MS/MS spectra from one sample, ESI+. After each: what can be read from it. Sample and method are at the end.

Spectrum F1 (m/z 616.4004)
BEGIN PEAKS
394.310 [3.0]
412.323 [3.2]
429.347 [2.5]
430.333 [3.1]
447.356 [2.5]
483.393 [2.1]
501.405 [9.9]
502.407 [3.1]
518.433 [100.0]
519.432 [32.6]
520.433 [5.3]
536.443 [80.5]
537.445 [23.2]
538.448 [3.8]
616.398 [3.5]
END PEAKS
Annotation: C31H58N3O7S+; most likely C31H57N3O7S as [M+H]+. No structure assigned. Likely class: Steroids and steroid derivatives. Retention 5.1 min.
Possible structures for C31H57N3O7S [M+H]+ (probability): CC(CCC(=O)NCCCCNCCCN)C1CCC2C3C(O)CC4CC(OS(=O)(=O)O)CCC4(C)C3CC(O)C12C (in silico) 0.07; CC(CCC(=O)NCCCNCCCCN)C1CCC2C3C(O)CC4CC(OS(=O)(=O)O)CCC4(C)C3CC(O)C12C (in silico) 0.07; none of these 0.86
Peaks: m/z 501.405 C28H57N2O3S+; m/z 518.433 C31H56N3O3+; m/z 536.443 C31H58N3O4+; m/z 616.398 C31H58N3O7S+ (precursor)

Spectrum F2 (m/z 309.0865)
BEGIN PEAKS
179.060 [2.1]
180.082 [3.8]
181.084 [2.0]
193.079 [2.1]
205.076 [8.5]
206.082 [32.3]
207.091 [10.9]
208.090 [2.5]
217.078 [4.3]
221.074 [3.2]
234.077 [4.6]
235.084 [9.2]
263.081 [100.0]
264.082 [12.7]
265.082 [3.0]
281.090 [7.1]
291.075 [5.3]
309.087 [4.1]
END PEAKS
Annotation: Likely Flazin, O=C(O)c1cc2c([nH]c3ccccc32)c(-c2ccc(CO)o2)n1 (C17H12N2O4, [M+H]+). Likely class: Harmala alkaloids. Retention 4.9 min.
Possible structures for C17H12N2O4 [M+H]+ (probability): Flazin, O=C(O)c1cc2c([nH]c3ccccc32)c(-c2ccc(CO)o2)n1 0.80; none of these 0.20
Peaks: m/z 205.076 C14H9N2+; m/z 206.082 C14H10N2+•; m/z 207.091 C14H11N2+; m/z 235.084 C15H11N2O+; m/z 263.081 C16H11N2O2+; m/z 281.090 C16H13N2O3+; m/z 291.075 C17H11N2O3+; m/z 309.087 C17H13N2O4+ (precursor)

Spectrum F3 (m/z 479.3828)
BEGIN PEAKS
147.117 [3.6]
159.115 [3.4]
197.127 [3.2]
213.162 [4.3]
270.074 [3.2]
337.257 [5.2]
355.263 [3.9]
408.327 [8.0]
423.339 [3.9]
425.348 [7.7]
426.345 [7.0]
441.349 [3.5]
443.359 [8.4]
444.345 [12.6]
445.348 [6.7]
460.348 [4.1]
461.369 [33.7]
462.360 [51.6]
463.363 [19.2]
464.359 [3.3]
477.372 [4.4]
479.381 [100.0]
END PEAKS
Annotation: C28H51N2O4+; most likely C28H50N2O4 as [M+H]+. No structure assigned. Likely class: Steroids and steroid derivatives. Retention 4.8 min.
Possible structures for C28H50N2O4 [M+H]+ (probability): CC(CCC(=O)NCCCCN)C1CCC2C3C(O)C(O)C4CC(O)CCC4(C)C3CCC12C (in silico) 0.18; none of these 0.82
Peaks: m/z 147.117 C11H15+; m/z 197.127 C10H17N2O2+; m/z 213.162 C16H21+; m/z 408.327 C28H42NO+; m/z 443.359 C28H47N2O2+; m/z 444.345 C28H46NO3+; m/z 461.369 C28H49N2O3+; m/z 479.381 C28H51N2O4+ (precursor)

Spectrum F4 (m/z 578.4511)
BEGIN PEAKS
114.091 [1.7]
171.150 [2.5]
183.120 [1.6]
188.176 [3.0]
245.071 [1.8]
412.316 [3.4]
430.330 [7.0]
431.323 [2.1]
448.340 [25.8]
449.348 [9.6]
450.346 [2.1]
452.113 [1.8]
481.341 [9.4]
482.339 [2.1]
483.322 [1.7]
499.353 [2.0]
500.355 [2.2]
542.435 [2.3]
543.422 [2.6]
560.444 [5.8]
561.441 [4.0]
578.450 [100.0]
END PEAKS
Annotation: Best ion formula, uncertain: C33H60N3O5+. Retention 4.9 min.
Possible structures for C33H59N3O5 [M+H]+ (probability): CC(=O)NCCCCNCCCNC(=O)CCC(C)C1CCC2C3C(O)C(O)C4CC(O)CCC4(C)C3CCC12C 0.39; N-acetyl-spermidine-CA, CC(=O)NCCCCNCCCNC(=O)CCC(C)C1CCC2C3C(O)CC4CC(O)CCC4(C)C3CC(O)C12C 0.03; none of these 0.58
Peaks: m/z 114.091 C6H12NO+; m/z 412.316 C22H42N3O4+; m/z 430.330 C27H44NO3+; m/z 431.323 C26H43N2O3+; m/z 448.340 C27H46NO4+; m/z 449.348 C30H45N2O+; m/z 560.444 C33H58N3O4+; m/z 578.450 C33H60N3O5+ (precursor)

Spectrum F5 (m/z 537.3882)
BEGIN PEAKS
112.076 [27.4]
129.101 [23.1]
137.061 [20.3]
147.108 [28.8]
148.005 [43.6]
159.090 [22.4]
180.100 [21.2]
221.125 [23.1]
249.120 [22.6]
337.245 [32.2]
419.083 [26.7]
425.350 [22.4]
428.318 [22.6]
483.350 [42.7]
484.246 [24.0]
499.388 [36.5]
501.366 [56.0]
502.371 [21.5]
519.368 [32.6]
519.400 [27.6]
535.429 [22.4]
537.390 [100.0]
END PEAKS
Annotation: Best ion formula, uncertain: C30H53N2O6+. Retention 4.9 min.

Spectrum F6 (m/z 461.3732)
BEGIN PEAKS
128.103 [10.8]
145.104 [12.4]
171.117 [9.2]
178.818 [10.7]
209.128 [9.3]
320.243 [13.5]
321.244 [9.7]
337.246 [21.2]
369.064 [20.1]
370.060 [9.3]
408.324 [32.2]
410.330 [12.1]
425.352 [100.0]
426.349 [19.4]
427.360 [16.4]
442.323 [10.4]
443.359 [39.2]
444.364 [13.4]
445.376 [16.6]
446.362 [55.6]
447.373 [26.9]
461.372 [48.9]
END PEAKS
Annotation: Best ion formula, uncertain: C28H49N2O3+. Retention 5.3 min.
Possible structures (probability): Putrescine-CA, CC(CCC(=O)NCCCCN)C1CCC2C3C(O)CC4CC(O)CCC4(C)C3CC(O)C12C as [M+H-H2O]+ 0.23; CC(CCC(=O)NCCCCN)C1CCC2C3C(=O)CC4CC(O)CCC4(C)C3CCC12C as [M+H]+ (in silico) 0.03; none of these 0.74
Peaks: m/z 171.117 C13H15+; m/z 209.128 C11H17N2O2+; m/z 320.243 C19H32N2O2+•; m/z 337.246 C19H33N2O3+; m/z 408.324 C28H42NO+; m/z 410.330 C27H42N2O+•; m/z 425.352 C28H45N2O+; m/z 443.359 C28H47N2O2+; m/z 461.372 C28H49N2O3+ (precursor)

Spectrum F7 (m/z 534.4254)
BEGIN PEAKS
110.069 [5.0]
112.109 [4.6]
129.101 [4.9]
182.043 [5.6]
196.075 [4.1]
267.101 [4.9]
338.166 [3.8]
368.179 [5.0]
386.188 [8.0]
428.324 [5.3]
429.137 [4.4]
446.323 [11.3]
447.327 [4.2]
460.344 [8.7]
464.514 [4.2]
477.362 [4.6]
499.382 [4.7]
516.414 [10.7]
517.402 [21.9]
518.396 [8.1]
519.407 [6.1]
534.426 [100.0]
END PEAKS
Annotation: Best ion formula, uncertain: C31H56N3O4+. Retention 4.7 min.

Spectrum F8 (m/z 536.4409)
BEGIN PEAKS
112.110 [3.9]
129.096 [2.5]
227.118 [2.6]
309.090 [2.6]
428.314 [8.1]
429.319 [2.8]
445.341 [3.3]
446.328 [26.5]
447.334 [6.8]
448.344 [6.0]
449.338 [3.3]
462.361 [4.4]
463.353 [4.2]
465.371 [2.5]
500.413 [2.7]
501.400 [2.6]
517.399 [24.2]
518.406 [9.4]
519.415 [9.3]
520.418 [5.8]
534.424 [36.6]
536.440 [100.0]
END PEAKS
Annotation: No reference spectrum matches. Formula candidates: C31H58N3O4+ (47% of fragment height). Neutral losses: NH3 to 519.415. Retention 4.6 min.

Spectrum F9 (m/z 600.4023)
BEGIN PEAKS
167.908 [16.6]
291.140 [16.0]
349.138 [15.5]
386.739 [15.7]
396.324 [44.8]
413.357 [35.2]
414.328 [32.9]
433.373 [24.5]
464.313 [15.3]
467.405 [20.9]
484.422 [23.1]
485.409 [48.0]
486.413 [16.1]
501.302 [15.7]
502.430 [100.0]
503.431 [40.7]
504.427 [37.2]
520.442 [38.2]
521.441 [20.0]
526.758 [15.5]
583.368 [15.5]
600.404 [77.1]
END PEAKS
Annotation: Best ion formula, uncertain: C31H58N3O6S+. Retention 5.0 min.
Peaks: m/z 291.140 C17H23O2S+; m/z 413.357 C24H49N2OS+; m/z 414.328 C22H44N3O4+; m/z 467.405 C29H55O4+; m/z 485.409 C28H57N2O2S+; m/z 520.442 C31H58N3O3+; m/z 600.404 C31H58N3O6S+ (precursor)

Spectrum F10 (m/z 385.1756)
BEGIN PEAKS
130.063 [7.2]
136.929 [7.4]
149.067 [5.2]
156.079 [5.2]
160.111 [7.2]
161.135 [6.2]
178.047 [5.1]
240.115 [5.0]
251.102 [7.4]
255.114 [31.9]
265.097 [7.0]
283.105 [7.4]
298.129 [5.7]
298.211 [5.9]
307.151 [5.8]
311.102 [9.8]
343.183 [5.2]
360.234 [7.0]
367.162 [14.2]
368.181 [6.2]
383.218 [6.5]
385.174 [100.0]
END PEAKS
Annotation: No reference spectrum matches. Formula candidates: C16H30N2NaO5S+ (73% of fragment height). Low-mass fragments fit 160.111 C11H14N+. Retention 5.0 min.

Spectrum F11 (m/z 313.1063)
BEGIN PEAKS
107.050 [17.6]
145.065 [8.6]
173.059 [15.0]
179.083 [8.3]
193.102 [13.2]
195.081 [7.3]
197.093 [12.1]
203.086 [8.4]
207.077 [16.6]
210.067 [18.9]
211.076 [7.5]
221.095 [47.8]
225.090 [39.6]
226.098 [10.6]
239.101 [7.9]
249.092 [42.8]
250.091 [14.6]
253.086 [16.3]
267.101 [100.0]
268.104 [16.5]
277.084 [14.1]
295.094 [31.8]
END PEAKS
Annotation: C18H17O5+; most likely C18H16O5 as [M+H]+. No structure assigned. Retention 4.6 min.
Peaks: m/z 107.050 C7H7O+; m/z 145.065 C10H9O+; m/z 173.059 C11H9O2+; m/z 195.081 C14H11O+; m/z 203.086 C16H11+; m/z 210.067 C14H10O2+•; m/z 221.095 C16H13O+; m/z 225.090 C15H13O2+; m/z 226.098 C15H14O2+•; m/z 249.092 C17H13O2+; m/z 253.086 C16H13O3+; m/z 267.101 C17H15O3+; m/z 277.084 C18H13O3+; m/z 295.094 C18H15O4+

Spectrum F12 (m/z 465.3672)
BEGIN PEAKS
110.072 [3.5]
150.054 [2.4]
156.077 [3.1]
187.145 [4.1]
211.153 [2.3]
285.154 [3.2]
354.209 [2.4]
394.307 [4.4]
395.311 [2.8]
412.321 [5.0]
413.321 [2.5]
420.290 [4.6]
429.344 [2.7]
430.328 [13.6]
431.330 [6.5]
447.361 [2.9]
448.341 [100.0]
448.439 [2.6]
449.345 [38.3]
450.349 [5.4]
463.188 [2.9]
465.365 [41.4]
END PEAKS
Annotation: C27H49N2O4+; most likely C27H48N2O4 as [M+H]+. No structure assigned. Likely class: Steroids and steroid derivatives. Retention 4.9 min.
Possible structures for C27H48N2O4 [M+H]+ (probability): CC(CCC(=O)NCCCN)C1CCC2C3C(O)C(O)C4CC(O)CCC4(C)C3CCC12C (in silico) 0.15; CC(CCC(=O)NCCCN)C1C(O)CC2C3C(O)CC4CC(O)CCC4(C)C3CCC21C (in silico) 0.04; none of these 0.81
Peaks: m/z 394.307 C27H40NO+; m/z 412.321 C27H42NO2+; m/z 430.328 C27H44NO3+; m/z 448.341 C27H46NO4+; m/z 465.365 C27H49N2O4+ (precursor)

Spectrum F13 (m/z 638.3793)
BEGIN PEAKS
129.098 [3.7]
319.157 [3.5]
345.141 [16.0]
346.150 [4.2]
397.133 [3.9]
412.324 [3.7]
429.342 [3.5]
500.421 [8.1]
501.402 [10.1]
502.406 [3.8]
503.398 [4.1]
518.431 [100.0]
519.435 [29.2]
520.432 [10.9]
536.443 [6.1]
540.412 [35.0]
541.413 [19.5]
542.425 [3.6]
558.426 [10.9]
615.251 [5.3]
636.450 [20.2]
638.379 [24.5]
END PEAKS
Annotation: C31H57N3NaO7S+; most likely C31H57N3O7S as [M+Na]+. No structure assigned. Another ion of the same compound would help confirm this. Retention 5.1 min.
Peaks: m/z 503.398 C29H56N2NaOS+; m/z 518.431 C29H57N3NaO3+; m/z 540.412 C31H55N3NaO3+; m/z 558.426 C31H57N3NaO4+; m/z 638.379 C31H57N3NaO7S+ (precursor)

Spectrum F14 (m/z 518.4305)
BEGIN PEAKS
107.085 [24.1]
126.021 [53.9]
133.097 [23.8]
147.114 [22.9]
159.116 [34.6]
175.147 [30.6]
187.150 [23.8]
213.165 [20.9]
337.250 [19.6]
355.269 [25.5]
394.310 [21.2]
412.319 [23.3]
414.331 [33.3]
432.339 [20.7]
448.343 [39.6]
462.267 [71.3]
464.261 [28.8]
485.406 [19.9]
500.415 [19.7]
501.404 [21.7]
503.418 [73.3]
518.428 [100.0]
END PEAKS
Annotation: Best ion formula, uncertain: C31H56N3O3+. Retention 5.1 min.

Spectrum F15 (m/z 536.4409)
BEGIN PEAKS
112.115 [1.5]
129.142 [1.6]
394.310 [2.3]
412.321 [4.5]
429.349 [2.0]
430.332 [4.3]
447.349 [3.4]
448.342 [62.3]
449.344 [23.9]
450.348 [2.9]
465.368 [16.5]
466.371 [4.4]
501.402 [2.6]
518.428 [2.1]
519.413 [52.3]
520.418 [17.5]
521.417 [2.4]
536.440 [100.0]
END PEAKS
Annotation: C31H58N3O4+; most likely C31H57N3O4 as [M+H]+. No structure assigned. Likely class: Steroids and steroid derivatives. Retention 4.4 min.
Possible structures for C31H57N3O4 [M+H]+ (probability): CC(CCC(=O)NCCCNCCCCN)C1CCC2C3C(O)C(O)C4CC(O)CCC4(C)C3CCC12C (in silico) 0.13; Spermidine-CA, CC(CCC(=O)NCCCNCCCCN)C1CCC2C3C(O)CC4CC(O)CCC4(C)C3CC(O)C12C (in silico) 0.03; none of these 0.84
Peaks: m/z 448.342 C27H46NO4+; m/z 465.368 C27H49N2O4+; m/z 501.402 C31H53N2O3+; m/z 519.413 C31H55N2O4+; m/z 536.440 C31H58N3O4+ (precursor)

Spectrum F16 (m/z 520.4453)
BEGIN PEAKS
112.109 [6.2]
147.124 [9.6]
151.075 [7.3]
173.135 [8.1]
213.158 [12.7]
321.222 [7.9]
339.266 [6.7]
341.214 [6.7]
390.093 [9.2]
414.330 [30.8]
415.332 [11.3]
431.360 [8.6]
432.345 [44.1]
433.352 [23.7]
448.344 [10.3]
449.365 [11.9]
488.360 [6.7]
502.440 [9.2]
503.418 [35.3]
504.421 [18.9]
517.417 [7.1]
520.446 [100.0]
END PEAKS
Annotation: Composition C31H58N3O3+; not identified further. Retention 5.0 min.

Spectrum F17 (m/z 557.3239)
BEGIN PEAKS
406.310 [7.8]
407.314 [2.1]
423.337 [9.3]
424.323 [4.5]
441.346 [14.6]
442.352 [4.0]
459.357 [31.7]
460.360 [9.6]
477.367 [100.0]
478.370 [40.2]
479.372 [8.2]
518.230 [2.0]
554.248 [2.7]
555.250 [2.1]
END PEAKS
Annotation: Best ion formula, uncertain: C28H49N2O7S+. Retention 5.2 min.
Peaks: m/z 423.337 C25H47N2OS+; m/z 441.346 C25H49N2O2S+; m/z 459.357 C28H47N2O3+; m/z 477.367 C28H49N2O4+

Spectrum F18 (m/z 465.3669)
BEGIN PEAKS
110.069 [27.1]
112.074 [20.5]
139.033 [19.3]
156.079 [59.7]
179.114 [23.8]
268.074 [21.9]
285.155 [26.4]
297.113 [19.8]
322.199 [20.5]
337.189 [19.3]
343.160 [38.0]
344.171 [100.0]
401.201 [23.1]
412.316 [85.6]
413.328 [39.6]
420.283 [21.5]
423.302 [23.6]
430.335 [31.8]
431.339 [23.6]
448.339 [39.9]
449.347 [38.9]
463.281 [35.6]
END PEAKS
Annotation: Best ion formula, uncertain: C27H49N2O4+. This scan alone may not settle the call. Some main peaks are unassigned, so the spectrum may be mixed. Retention 4.8 min.

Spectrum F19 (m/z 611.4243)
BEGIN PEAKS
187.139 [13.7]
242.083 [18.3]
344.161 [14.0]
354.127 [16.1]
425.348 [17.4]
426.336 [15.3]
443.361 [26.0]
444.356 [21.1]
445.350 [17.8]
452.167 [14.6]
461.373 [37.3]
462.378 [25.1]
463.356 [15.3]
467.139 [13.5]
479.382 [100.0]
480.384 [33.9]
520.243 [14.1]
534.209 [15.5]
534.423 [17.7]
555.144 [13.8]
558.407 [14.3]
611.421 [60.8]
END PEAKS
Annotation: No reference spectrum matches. Formula candidates: C33H59N2O8+ (71% of fragment height). Neutral losses: C5H8O4 to 479.382. Retention 4.8 min.

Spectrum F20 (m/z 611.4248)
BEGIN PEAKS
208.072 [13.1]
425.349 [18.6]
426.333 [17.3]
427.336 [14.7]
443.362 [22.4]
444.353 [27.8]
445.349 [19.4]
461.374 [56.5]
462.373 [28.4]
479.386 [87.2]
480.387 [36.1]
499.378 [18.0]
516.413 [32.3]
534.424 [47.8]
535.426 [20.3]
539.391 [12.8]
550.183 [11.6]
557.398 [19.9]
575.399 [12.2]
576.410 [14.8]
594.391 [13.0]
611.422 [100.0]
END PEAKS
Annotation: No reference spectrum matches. Formula: undetermined. Retention 4.8 min.

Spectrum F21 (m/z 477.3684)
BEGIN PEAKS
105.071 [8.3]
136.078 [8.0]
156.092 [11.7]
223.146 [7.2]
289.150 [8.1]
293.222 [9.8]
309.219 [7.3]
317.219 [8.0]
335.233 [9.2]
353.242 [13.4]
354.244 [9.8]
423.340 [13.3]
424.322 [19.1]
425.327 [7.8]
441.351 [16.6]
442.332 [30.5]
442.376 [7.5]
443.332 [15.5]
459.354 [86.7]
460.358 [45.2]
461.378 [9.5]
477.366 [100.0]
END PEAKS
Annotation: Best ion formula, uncertain: C28H49N2O4+. Retention 4.7 min.
Peaks: m/z 156.092 C12H12+•; m/z 223.146 C17H19+; m/z 293.222 C17H29N2O2+; m/z 317.219 C19H29N2O2+; m/z 335.233 C19H31N2O3+; m/z 353.242 C19H33N2O4+; m/z 424.322 C28H42NO2+; m/z 442.332 C28H44NO3+; m/z 459.354 C28H47N2O3+; m/z 477.366 C28H49N2O4+ (precursor)

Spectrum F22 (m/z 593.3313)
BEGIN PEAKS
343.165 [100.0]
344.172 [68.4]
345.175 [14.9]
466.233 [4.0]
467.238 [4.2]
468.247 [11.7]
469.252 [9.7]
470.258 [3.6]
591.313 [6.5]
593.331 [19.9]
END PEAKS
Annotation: C33H45N4O6+; most likely C33H44N4O6 as [M+H]+. No structure assigned. Likely class: Tetrapyrroles and derivatives. Retention 5.2 min.
Possible structures for C33H44N4O6 [M+H]+ (probability): CCC1=C(C)C(=O)NC1CC1=NC(=Cc2[nH]c(CC3NC(=O)C(CC)C3C)c(C)c2CCC(=O)O)C(CCC(=O)O)=C1C (in silico) 0.12; CCC=C(C)C(Cc1[nH]c(C=C2N=C(CC3NC(=O)C(C)=C3CC)C(C)=C2CCC(=O)O)c(CCC(=O)O)c1C)NC=O 0.04; none of these 0.84
Peaks: m/z 467.238 C28H35O6+; m/z 468.247 C26H34N3O5+; m/z 593.331 C33H45N4O6+ (precursor)

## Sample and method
Sample origin: Mus musculus
Instrument: maXis
Preparation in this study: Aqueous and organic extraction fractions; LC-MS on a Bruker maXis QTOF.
Sample metadata: extract: aqueous; material: stool
Title: Mouse dataset
